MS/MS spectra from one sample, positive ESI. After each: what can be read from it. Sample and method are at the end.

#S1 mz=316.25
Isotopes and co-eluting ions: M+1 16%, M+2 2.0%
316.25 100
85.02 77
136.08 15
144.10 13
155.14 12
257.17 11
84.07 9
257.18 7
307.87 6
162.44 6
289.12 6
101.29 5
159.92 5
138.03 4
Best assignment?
Tentative composition C17H34NO4+. The call may need more than this one scan. RT 9.7 min. Collision energy 15.

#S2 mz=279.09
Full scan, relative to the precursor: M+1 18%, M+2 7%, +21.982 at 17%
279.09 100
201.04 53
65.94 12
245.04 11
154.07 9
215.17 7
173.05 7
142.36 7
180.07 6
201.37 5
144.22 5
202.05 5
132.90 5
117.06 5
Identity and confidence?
Composition C18H16OP+; not identified further. This scan alone may not settle the call. RT 9.3 min. Collision energy 15.

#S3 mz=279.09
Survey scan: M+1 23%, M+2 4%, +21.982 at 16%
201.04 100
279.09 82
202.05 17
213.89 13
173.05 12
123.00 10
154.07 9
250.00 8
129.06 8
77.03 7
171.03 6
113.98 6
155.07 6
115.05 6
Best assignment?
Composition C18H16OP+; not identified further. This scan alone may not settle the call. RT 9.6 min. Collision energy 15.

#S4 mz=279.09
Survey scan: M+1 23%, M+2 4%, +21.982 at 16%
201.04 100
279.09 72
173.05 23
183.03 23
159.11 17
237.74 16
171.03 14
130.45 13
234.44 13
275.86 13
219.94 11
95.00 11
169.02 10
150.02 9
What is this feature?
Composition C18H16OP+; not identified further. This scan alone may not settle the call. RT 9.6 min. Collision energy 15.

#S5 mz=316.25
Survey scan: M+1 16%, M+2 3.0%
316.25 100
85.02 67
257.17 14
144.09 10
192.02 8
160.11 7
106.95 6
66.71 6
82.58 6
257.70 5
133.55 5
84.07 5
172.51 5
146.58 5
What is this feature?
Tentative composition C17H34NO4+. The call may need more than this one scan. RT 9.6 min. Collision energy 15.

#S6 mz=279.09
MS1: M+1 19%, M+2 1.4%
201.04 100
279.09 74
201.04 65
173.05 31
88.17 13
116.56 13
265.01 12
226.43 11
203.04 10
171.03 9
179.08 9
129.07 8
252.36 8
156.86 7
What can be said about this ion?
Composition C18H16OP+; not identified further. This scan alone may not settle the call. RT 9.6 min. Collision energy 15.

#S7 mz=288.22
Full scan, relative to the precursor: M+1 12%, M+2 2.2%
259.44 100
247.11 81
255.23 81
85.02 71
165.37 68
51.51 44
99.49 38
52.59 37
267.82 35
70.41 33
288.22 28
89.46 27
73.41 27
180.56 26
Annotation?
Tentative composition C15H30NO4+. The call may need more than this one scan. RT 9.2 min. Collision energy 15.

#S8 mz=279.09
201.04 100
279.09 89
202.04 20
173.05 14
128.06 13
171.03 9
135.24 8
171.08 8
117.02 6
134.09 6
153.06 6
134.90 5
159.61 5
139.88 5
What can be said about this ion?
Composition C18H16OP+; not identified further. This scan alone may not settle the call. The spectrum may be mixed. RT 9.7 min. Collision energy 15.

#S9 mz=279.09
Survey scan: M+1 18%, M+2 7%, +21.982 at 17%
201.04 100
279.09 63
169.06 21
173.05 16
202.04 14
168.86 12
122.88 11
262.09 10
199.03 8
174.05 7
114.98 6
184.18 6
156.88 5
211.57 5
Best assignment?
Composition C18H16OP+; not identified further. This scan alone may not settle the call. RT 9.3 min. Collision energy 15.

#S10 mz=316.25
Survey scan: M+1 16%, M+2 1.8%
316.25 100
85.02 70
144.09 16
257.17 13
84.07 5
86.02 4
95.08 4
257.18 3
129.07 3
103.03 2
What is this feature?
Tentative composition C17H34NO4+. The call may need more than this one scan. RT 9.5 min. Collision energy 15.

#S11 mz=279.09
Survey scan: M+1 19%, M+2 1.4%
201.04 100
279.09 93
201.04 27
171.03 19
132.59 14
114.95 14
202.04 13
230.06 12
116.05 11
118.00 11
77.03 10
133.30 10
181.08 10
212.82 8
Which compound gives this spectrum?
Composition C18H16OP+; not identified further. This scan alone may not settle the call. RT 9.6 min. Collision energy 15.

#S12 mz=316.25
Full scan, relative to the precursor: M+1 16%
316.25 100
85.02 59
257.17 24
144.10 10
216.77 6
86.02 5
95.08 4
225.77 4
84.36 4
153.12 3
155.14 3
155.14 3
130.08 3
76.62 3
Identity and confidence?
Tentative composition C17H34NO4+. The call may need more than this one scan. RT 9.6 min. Collision energy 15.

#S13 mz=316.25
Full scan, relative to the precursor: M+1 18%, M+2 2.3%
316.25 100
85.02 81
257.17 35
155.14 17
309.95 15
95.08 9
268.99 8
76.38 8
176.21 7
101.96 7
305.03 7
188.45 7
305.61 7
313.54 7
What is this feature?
Tentative composition C17H34NO4+. The call may need more than this one scan. RT 9.7 min. Collision energy 15.

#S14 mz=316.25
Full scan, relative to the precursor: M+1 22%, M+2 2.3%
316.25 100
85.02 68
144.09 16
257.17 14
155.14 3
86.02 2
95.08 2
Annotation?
Tentative composition C17H34NO4+. The call may need more than this one scan. RT 9.4 min. Collision energy 15.

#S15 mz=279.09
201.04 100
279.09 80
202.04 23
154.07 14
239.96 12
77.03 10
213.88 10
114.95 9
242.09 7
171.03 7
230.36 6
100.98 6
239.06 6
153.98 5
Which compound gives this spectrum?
Composition C18H16OP+; not identified further. This scan alone may not settle the call. The spectrum may be mixed. RT 9.7 min. Collision energy 15.

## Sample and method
Acquired on: Waters SYNAPT G2-S
